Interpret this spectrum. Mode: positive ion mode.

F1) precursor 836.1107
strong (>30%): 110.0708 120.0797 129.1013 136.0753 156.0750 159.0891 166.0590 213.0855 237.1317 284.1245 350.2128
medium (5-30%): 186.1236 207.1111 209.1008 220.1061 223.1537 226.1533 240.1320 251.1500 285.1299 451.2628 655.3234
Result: Unassigned. Retention 6.8 min.

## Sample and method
Organism or sample type: Homo sapiens
Acquired on: maXis
Sample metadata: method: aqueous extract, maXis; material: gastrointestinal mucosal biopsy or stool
Study: Human dataset
